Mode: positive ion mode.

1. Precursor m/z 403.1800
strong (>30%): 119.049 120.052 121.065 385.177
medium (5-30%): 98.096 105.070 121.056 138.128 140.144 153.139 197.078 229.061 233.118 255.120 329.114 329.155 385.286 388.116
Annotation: Fragments with one fitting formula: 153.139 C9H17N2+, 140.144 C9H18N+, 138.128 C9H16N+, 105.070 C8H9+, 98.096 C6H12N+. Retention time: 403 s.

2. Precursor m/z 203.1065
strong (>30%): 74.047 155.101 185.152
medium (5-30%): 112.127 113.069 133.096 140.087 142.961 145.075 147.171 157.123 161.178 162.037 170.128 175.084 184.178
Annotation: Not annotated. Retention time: 405 s.

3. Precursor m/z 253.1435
strong (>30%): 149.060 [C9H9O2+] 164.083 [C10H12O2+•] 196.169 253.143 [C14H21O4+ precursor]
medium (5-30%): 98.097 121.028 [C7H5O2+] 135.080 [C9H11O+] 138.128 139.112 [C9H15O+] 151.075 [C9H11O2+] 165.091 [C10H13O2+] 166.062 [C9H10O3+•] 167.070 [C9H11O3+] 178.159 191.107 [C12H15O2+] 206.130 [C13H18O2+•] 219.138 236.201
Annotation: Ion C14H21O4+, likely [M+H]+ of C14H20O4; structure open. Retention time: 455 s.

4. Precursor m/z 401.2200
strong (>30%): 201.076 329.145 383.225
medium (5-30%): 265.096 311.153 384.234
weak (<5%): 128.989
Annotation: Tentative composition C20H33O8+. A better scan would help confirm this. Much of the strong signal is not assigned to this ion. Retention time: 463 s.

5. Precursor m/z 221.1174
strong (>30%): 203.108 [C13H15O2+]
medium (5-30%): 98.995 119.060 138.162 147.069 149.103 161.110 163.080 165.117 175.076 [C11H11O2+] 179.071 [C10H11O3+] 193.044
weak (<5%): 121.090 135.067 177.199
Annotation: Ion C13H17O3+, likely [M+H]+ of C13H16O3; structure open. Retention time: 466 s.

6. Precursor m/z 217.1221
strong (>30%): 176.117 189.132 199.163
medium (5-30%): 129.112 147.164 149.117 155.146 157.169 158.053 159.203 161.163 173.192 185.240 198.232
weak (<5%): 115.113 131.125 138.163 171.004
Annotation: No confident match or formula. Retention time: 473 s.

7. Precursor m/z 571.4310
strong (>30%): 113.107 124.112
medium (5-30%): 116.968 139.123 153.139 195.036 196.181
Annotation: Fragments with one fitting formula: 153.139 C9H17N2+, 139.123 C8H15N2+, 124.112 C8H14N+, 113.107 C6H13N2+. Retention time: 493 s.

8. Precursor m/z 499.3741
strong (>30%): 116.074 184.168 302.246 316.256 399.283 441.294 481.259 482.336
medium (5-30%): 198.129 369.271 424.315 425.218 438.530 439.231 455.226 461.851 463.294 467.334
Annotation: The ion is C27H51N2O6+. A better scan would help confirm this. Retention time: 535 s.

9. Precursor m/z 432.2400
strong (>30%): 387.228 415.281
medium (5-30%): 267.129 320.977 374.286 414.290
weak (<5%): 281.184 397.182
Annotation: Tentative composition C24H34NO6+. A better scan would help confirm this. Much of the strong signal is not assigned to this ion. Retention time: 545 s.

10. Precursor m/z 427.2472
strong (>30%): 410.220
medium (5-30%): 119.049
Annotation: Neutral losses: NH3 to 410.220. Ranked ion formulas (unconfirmed): C18H39N2O7S+, score 0.14. Retention time: 559 s.

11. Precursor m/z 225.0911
strong (>30%): 197.096 [C14H13O+] 225.091 [C15H13O2+ precursor]
medium (5-30%): 105.034 [C7H5O+] 165.070 [C13H9+]
Annotation: [M+H-H2O]+ of C15H14O3; best candidate, uncertain: methyl 2-hydroxy-2,2-diphenylacetate, COC(=O)C(O)(c1ccccc1)c1ccccc1. Retention time: 576 s.
Ranked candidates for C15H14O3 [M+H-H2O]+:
  methyl 2-hydroxy-2,2-diphenylacetate, COC(=O)C(O)(c1ccccc1)c1ccccc1 0.69
  none of these 0.31

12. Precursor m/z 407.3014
strong (>30%): 376.260 [C21H34N3O3+] 390.275 [C22H36N3O3+]
medium (5-30%): 119.049 [C8H7O+] 149.060 [C9H9O2+] 304.166 305.169 307.187 322.176 323.179 351.039 389.269
weak (<5%): 140.144 [C9H18N+] 221.112 271.094
Annotation: Tentative composition C22H39N4O3+. Retention time: 585 s.

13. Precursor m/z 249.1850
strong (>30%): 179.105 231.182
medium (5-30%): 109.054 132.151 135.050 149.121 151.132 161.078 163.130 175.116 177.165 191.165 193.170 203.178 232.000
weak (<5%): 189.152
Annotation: Tentative composition C16H25O2+. Much of the strong signal is not assigned to this ion. Retention time: 623 s.

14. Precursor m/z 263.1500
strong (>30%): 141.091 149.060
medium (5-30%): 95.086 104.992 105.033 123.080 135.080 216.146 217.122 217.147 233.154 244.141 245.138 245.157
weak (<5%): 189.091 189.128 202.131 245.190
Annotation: Ranked ion formulas (unconfirmed): C13H19N4O2+, score 0.56. If right, neutral C13H18N4O2, [M+H]+. Assuming C13H19N4O2+: main product ions: 245.138 C13H17N4O+, 149.060 C9H9O2+, 141.091 C8H13O2+, 135.080 C9H11O+, 123.080 C8H11O+, 105.033 C7H5O+, 95.086 C7H11+. Retention time: 624 s.

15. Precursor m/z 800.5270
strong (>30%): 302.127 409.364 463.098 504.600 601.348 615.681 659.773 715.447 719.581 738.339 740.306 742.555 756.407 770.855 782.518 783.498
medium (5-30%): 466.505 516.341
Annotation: Neutral losses: NH3 to 783.498, H2O to 782.518. Retention time: 647 s.

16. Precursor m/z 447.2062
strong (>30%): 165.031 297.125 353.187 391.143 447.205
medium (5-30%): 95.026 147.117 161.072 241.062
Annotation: Neutral losses: C4H8 to 391.143. Fragments with one fitting formula: 147.117 C11H15+. Retention time: 671 s.

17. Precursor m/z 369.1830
strong (>30%): 313.120 [C17H17N2O4+]
medium (5-30%): 257.057 [C13H9N2O4+]
weak (<5%): 175.015 369.178 [C21H25N2O4+ precursor]
Annotation: Tentative composition C21H25N2O4+. Retention time: 672 s.

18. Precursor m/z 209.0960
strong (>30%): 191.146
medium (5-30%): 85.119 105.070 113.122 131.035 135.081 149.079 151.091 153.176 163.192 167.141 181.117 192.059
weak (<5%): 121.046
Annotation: Tentative composition C15H13O+. A better scan would help confirm this. Much of the strong signal is not assigned to this ion. Retention time: 700 s.

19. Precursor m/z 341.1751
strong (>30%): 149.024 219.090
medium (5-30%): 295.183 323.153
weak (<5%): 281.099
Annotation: The ion is C21H25O4+. A better scan would help confirm this. Much of the strong signal is not assigned to this ion. Retention time: 711 s.

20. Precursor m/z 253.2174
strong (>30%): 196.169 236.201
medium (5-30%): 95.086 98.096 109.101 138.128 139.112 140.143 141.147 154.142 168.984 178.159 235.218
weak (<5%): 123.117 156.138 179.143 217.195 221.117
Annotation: Tentative composition C16H29O2+. This spectrum alone may not be enough to confirm it. Retention time: 712 s.

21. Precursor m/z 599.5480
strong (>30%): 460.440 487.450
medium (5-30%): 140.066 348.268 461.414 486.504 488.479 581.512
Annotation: Ranked ion formulas (unconfirmed): C39H71N2O2+, score 0.09. Retention time: 719 s.

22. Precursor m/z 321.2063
strong (>30%): 95.086 [C7H11+] 109.101 [C8H13+] 121.101 [C9H13+] 123.080 [C8H11O+] 123.117 [C9H15+] 125.096 [C8H13O+] 133.086 137.096 [C9H13O+] 139.112 [C9H15O+] 149.060 [C9H9O2+] 149.133 [C11H17+] 209.151 243.080 263.200 [C17H27O2+] 303.195 [C19H27O3+] 303.232
medium (5-30%): 135.117 [C10H15+] 151.148 [C11H19+]
Annotation: Ion C19H29O4+, likely [M+H]+ of C19H28O4; structure open. Retention time: 720 s.

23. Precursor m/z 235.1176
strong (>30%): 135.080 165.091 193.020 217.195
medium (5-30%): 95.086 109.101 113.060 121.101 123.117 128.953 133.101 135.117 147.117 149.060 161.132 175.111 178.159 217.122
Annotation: Fragments with one fitting formula: 95.086 C7H11+. Retention time: 732 s.

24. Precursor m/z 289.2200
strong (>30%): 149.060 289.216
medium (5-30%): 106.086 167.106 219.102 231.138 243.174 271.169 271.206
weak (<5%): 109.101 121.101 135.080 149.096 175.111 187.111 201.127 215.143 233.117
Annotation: Fragments with one fitting formula: 106.086 C4H12NO2+. Retention time: 745 s.

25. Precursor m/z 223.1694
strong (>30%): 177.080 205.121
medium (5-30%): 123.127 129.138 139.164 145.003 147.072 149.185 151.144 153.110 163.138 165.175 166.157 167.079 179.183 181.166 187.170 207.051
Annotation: Tentative composition C14H23O2+. A better scan would help confirm this. Much of the strong signal is not assigned to this ion. Retention time: 761 s.

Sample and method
Species: Homo sapiens
Mass spectrometer: LTQ Orbitrap Velos
Study design: Primary human airway epithelial cells were infected with icMERS-CoV or mock-infected and collected over a time course (0 to 48 h) for lipidomics. The design allows comparison of infected versus mock cells at matched time points.
Treatment: mock infection
Extract: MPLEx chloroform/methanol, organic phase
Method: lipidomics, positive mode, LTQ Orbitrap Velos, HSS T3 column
Material: primary human airway epithelial cells
Time: 36 h
Study: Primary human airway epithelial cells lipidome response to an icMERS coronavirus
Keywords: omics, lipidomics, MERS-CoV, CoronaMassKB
